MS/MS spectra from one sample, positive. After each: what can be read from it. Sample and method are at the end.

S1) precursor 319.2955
81.0701 = 30
83.0856 = 16
93.0700 = 16
95.0856 = 49 C7H11+
107.0855 = 15
109.1013 = 34
111.0441 = 10
113.0597 = 310 C6H9O2+
114.0631 = 184
119.0856 = 18
121.1013 = 11
129.0548 = 10
133.1013 = 23
147.1170 = 18
175.1482 = 35
192.1752 = 12
193.1586 = 16
210.1853 = 165
225.1849 = 29
228.1956 = 14
238.2160 = 13
242.2116 = 999 C14H28NO2+
255.2432 = 70 C15H31N2O+
301.1793 = 10
Result: Best ion formula, uncertain: C17H39N2O3+. This ion alone may not settle the call. Confidence 0.88. tR 9.4 min.

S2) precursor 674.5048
81.0700 = 11
87.0442 = 16
97.0648 = 34
99.0805 = 56 C6H11O+
101.0962 = 46 C6H13O+
115.0754 = 171 C6H11O2+
117.0910 = 999 C6H13O2+
157.1226 = 15
159.1378 = 21
175.1330 = 374 C9H19O3+
233.1748 = 141 C12H25O4+
251.1843 = 15
291.2171 = 30
309.2270 = 10
447.3487 = 18
Result: Likely PPG (11), CC(O)COC(C)COC(C)COC(C)COC(C)COC(C)COC(C)COC(C)COC(C)COC(C)COC(C)CO (C33H68O12, [M+NH4]+). Confidence 0.71. tR 9.7 min.
Possible structures for C33H68O12 [M+NH4]+ (probability): PPG (11), CC(O)COC(C)COC(C)COC(C)COC(C)COC(C)COC(C)COC(C)COC(C)COC(C)COC(C)CO (71%); not listed (29%)

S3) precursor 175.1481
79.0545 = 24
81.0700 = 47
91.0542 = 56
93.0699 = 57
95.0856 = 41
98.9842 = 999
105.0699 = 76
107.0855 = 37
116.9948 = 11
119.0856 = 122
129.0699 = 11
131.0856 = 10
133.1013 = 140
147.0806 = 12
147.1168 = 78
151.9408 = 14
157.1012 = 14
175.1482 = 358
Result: The ion is C13H19+. May be an in-source fragment. Much of the strong signal is not assigned to this ion. tR 9.4 min.

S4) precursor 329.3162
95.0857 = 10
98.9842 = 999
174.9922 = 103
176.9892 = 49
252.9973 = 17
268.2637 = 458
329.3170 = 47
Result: C19H41N2O2+; most likely C19H40N2O2 as [M+H]+. No structure assigned. Much of the strong signal is not assigned to this ion. tR 9.5 min.

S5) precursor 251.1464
98.9841 = 999
163.0576 = 182 C10H11S+
164.0654 = 67
171.1168 = 43 C13H15+
172.1247 = 14
174.9921 = 48
176.0654 = 13
177.0732 = 163 C11H13S+
179.0888 = 124 C11H15S+
185.1324 = 30
189.0731 = 29
191.0888 = 176 C12H15S+
199.1479 = 13
200.1559 = 215 C15H20+•
204.0967 = 87
205.1045 = 235 C13H17S+
233.1354 = 47 C15H21S+
251.1464 = 566 C15H23OS+ precursor
Result: Best ion formula, uncertain: C15H23OS+. This scan alone may not settle the call. Confidence 0.85. tR 9.4 min.

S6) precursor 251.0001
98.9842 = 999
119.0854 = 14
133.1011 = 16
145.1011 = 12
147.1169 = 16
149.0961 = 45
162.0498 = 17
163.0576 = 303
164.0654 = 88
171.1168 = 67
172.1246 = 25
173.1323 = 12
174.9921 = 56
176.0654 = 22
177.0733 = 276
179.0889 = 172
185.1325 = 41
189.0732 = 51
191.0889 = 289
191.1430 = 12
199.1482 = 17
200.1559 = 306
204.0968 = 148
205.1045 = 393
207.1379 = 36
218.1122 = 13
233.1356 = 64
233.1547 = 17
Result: Tentatively Bis-(1-chloro-2-propyl) phosphate, CC(CCl)OP(=O)(O)OC(C)CCl (C6H13Cl2O4P, [M+H]+). tR 9.5 min.

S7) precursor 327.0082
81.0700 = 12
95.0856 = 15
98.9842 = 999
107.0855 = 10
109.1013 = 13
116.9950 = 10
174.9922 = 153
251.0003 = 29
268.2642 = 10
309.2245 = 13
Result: Best ion formula, uncertain: C9H19Cl3O4P+. Confidence 0.80. tR 9.6 min.
Possible structures for C9H18Cl3O4P [M+H]+ (probability): Tris(2-chloropropyl) phosphate, CC(Cl)COP(=O)(OCC(C)Cl)OCC(C)Cl (38%); Tris(1-chloro-2-propyl)phosphate, CC(CCl)OP(=O)(OC(C)CCl)OC(C)CCl (17%); bis(1-chloropropan-2-yl) 2-chloropropyl phosphate, CC(Cl)COP(=O)(OC(C)CCl)OC(C)CCl (6%); 1-chloropropan-2-yl bis(2-chloropropyl) phosphate, CC(Cl)COP(=O)(OCC(C)Cl)OC(C)CCl (4%); Tris(3-chloropropyl) phosphate, O=P(OCCCCl)(OCCCCl)OCCCCl (4%); not listed (31%)

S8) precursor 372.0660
79.0545 = 26
81.0701 = 36
85.0648 = 22
91.0542 = 19
93.0700 = 50 C7H9+
95.0854 = 36
98.9842 = 999
103.0757 = 20
105.0701 = 21
107.0855 = 68 C8H11+
109.1013 = 29
119.0855 = 18
121.1013 = 24
123.0806 = 21
123.1169 = 42 C9H15+
125.0960 = 24
133.1017 = 18
135.0805 = 25
167.1072 = 23
174.9921 = 289
226.2537 = 51
251.0003 = 185
279.0414 = 505
292.2063 = 62
319.2281 = 19
327.0086 = 61 C9H19Cl3O4P+
354.3169 = 18
356.2136 = 28
Result: Best ion formula, uncertain: C11H26Cl3NO4P+. Confidence 0.54. tR 9.4 min.

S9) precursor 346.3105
79.0544 = 33
81.0701 = 50 C6H9+
84.0810 = 17
85.0650 = 21
91.0542 = 106 C7H7+
95.0856 = 46 C7H11+
98.9841 = 17
105.0699 = 240 C8H9+
107.0855 = 23
109.1011 = 22
114.1277 = 21
119.0856 = 17
121.1014 = 26
123.1169 = 15
127.1119 = 42 C8H15O+
133.0648 = 494 C9H9O+
135.0804 = 999 C9H11O+
139.1119 = 16
149.0599 = 15
151.0754 = 289
155.1428 = 21
157.1224 = 32
177.0943 = 16
211.2057 = 248 C14H27O+
233.1901 = 23
254.2472 = 24
311.1676 = 706
346.3118 = 367 C23H40NO+ precursor
Result: Best ion formula, uncertain: C23H40NO+. Confidence 0.75. tR 9.6 min.

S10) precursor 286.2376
81.0700 = 115 C6H9+
83.0856 = 72 C6H11+
93.0699 = 46 C7H9+
95.0855 = 146 C7H11+
97.1012 = 49 C7H13+
100.0757 = 247 C5H10NO+
107.0855 = 59 C8H11+
109.1012 = 119 C8H13+
121.1012 = 83 C9H13+
123.1168 = 74 C9H15+
135.1169 = 78 C10H15+
138.1278 = 53 C9H16N+
149.1326 = 61 C11H17+
152.1434 = 64 C10H18N+
166.1589 = 80 C11H20N+
201.0543 = 58
205.1951 = 65 C15H25+
222.2217 = 153 C15H28N+
223.2055 = 49 C15H27O+
232.2062 = 46 C16H26N+
240.2320 = 51 C15H30NO+
241.1619 = 62
250.2164 = 82 C16H28NO+
251.1651 = 36
268.2273 = 999 C16H30NO2+
268.2628 = 149
269.1750 = 87
269.2106 = 32
Result: [M+H]+ of C16H31NO3; a weak lead is Gly-C14:0, CCCCCCCCCCCCCC(=O)NCC(=O)O or something close to it. Confidence 0.53. tR 9.5 min.

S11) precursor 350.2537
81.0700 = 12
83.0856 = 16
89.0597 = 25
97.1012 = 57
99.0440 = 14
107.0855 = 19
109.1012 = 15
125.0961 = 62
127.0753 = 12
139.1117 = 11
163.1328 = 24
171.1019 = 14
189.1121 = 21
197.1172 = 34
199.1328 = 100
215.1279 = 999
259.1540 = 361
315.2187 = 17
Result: The ion is C17H36NO6+. Much of the strong signal is not assigned to this ion. tR 9.5 min.

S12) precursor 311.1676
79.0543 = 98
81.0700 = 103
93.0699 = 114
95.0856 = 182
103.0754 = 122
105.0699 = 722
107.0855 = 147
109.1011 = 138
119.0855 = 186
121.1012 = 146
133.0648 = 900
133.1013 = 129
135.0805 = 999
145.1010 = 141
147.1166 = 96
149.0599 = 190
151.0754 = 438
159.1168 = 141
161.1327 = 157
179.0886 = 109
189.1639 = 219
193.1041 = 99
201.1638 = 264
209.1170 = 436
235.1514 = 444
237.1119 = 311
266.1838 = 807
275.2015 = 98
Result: Fragments with one fitting formula: 161.1327 C12H17+, 159.1168 C12H15+, 151.0754 C9H11O2+, 147.1166 C11H15+, 145.1010 C11H13+, 135.0805 C9H11O+, 133.1013 C10H13+, 121.1012 C9H13+, 119.0855 C9H11+, 109.1011 C8H13+, 107.0855 C8H11+, 105.0699 C8H9+, 103.0754 C5H11O2+, 95.0856 C7H11+, 93.0699 C7H9+, 81.0700 C6H9+, 79.0543 C6H7+. tR 9.5 min.

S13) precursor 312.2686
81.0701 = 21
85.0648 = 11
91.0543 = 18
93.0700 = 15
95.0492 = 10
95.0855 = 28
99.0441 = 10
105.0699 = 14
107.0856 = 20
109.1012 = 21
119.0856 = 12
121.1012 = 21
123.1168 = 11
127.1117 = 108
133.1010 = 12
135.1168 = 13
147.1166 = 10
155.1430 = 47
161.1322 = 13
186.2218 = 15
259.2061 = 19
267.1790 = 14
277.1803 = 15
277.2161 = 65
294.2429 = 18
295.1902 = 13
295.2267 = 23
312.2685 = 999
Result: Fragments with one fitting formula: 161.1322 C12H17+, 147.1166 C11H15+, 135.1168 C10H15+, 133.1010 C10H13+, 123.1168 C9H15+, 121.1012 C9H13+, 119.0856 C9H11+, 109.1012 C8H13+, 107.0856 C8H11+, 105.0699 C8H9+, 99.0441 C5H7O2+, 95.0855 C7H11+, 95.0492 C6H7O+, 93.0700 C7H9+, 91.0543 C7H7+, 85.0648 C5H9O+, 81.0701 C6H9+. Commonly read as 91.0543 (benzyl or tropylium), though other structures fit. tR 9.6 min.

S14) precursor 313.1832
79.0543 = 11
81.0701 = 25
83.0855 = 11
86.0965 = 15
93.0700 = 15
95.0855 = 90 C7H11+
105.0699 = 33
107.0856 = 16
109.1012 = 29
121.1012 = 17
123.0804 = 59 C8H11O+
123.1167 = 15
133.0648 = 40
134.0726 = 17
135.0804 = 161 C9H11O+
135.1162 = 11
151.0754 = 999 C9H11O2+
165.0370 = 51 C9H9OS+
167.0524 = 15
179.0523 = 20
268.2636 = 743
277.1614 = 53 C17H25OS+
295.1726 = 73 C17H27O2S+
295.2079 = 11
313.1791 = 15
Result: Best ion formula, uncertain: C17H29O3S+. Confidence 0.55. tR 9.5 min.

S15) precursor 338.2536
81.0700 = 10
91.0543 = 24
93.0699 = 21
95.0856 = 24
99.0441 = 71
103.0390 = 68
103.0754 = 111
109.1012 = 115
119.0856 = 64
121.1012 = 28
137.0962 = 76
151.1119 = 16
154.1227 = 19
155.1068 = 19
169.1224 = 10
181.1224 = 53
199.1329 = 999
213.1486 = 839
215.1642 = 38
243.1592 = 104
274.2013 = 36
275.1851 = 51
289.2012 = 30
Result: C16H36NO6+; most likely C16H32O6 as [M+NH4]+. No structure assigned. Much of the strong signal is not assigned to this ion. tR 9.4 min.

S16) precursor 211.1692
79.0544 = 103 C6H7+
81.0701 = 503 C6H9+
83.0857 = 321 C6H11+
85.0649 = 77 C5H9O+
91.0542 = 156 C7H7+
93.0699 = 248 C7H9+
95.0856 = 999 C7H11+
97.0648 = 151 C6H9O+
97.1013 = 229 C7H13+
105.0336 = 195
105.0700 = 164 C8H9+
107.0855 = 163 C8H11+
109.1012 = 537 C8H13+
111.0804 = 104 C7H11O+
119.0856 = 336
121.1012 = 88 C9H13+
123.0807 = 79 C8H11O+
123.1169 = 72 C9H15+
133.1012 = 351 C10H13+
135.1168 = 104 C10H15+
137.0960 = 100 C9H13O+
147.1169 = 201 C11H15+
149.0598 = 332
149.1326 = 130 C11H17+
151.1483 = 136 C11H19+
175.1482 = 628 C13H19+
193.1587 = 201 C13H21O+
211.1694 = 158 C13H23O2+ precursor
Result: Probably FA 13:1;O, C13H24O3, as [M+H-H2O]+. Confidence 0.71. tR 9.4 min.

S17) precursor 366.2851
81.0701 = 64 C6H9+
85.0649 = 75 C5H9O+
93.0701 = 114 C7H9+
95.0856 = 90 C7H11+
99.0444 = 68 C5H7O2+
103.0754 = 104 C5H11O2+
107.0856 = 76 C8H11+
109.0649 = 50 C7H9O+
109.1013 = 197 C8H13+
119.0857 = 78 C9H11+
121.1014 = 57 C9H13+
133.1015 = 51 C10H13+
137.0963 = 124 C9H13O+
153.0910 = 52 C9H13O2+
154.1228 = 488 C9H16NO+
172.1332 = 290 C9H18NO2+
175.1120 = 50 C12H15O+
176.1151 = 50
181.1223 = 54 C11H17O2+
199.1330 = 999 C11H19O3+
210.1104 = 73
213.1486 = 662
243.1582 = 122
275.1846 = 92
302.2327 = 77 C16H32NO4+
331.1908 = 82
348.2660 = 76
349.2016 = 76
Result: Best ion formula, uncertain: C18H40NO6+. This ion alone may not settle the call. Confidence 0.86. tR 9.4 min.

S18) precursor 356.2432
81.0702 = 42 C6H9+
91.0541 = 42 C7H7+
93.0699 = 94 C7H9+
95.0858 = 78 C7H11+
97.0650 = 49 C6H9O+
103.0755 = 172 C5H11O2+
107.0860 = 44 C8H11+
109.1012 = 60 C8H13+
111.0803 = 55 C7H11O+
121.1013 = 40 C9H13+
123.0804 = 59 C8H11O+
133.0652 = 40 C9H9O+
135.0806 = 152 C9H11O+
149.0962 = 40 C10H13O+
151.0755 = 769 C9H11O2+
153.0909 = 55 C9H13O2+
165.0914 = 49 C10H13O2+
183.1017 = 43 C10H15O3+
199.0731 = 133
209.1173 = 740 C12H17O3+
237.1124 = 999
255.1230 = 326 C13H19O5+
277.1621 = 48
293.1753 = 232 C17H25O4+
295.1729 = 214
311.1848 = 483 C17H27O5+
321.2057 = 50 C19H29O4+
338.2853 = 43
Result: C19H34NO5+; most likely C19H30O5 as [M+NH4]+. No structure assigned. Confidence 0.77. tR 9.4 min.

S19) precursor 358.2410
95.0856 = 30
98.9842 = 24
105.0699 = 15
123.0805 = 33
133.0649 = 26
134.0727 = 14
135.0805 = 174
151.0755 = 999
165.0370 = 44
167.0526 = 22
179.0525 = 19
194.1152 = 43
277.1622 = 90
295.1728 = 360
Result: Tentative formulas, best first: C19H36NO3S+ 0.86. Top candidate: [M+H]+ of C19H35NO3S. Assuming C19H36NO3S+: peaks explained: 295.1728 C17H27O2S+, 277.1622 C17H25OS+, 165.0370 C9H9OS+, 151.0755 C9H11O2+, 135.0805 C9H11O+. tR 9.4 min.

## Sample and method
Source given for the study: environmental samples
Mass spectrometer: Q Exactive
Study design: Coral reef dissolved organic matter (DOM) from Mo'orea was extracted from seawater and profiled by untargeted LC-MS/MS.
Material: seawater DOM (PPL extract)
Method: Q Exactive LC-MS/MS, PPL extract
Setting: coral reef, Mo'orea
Data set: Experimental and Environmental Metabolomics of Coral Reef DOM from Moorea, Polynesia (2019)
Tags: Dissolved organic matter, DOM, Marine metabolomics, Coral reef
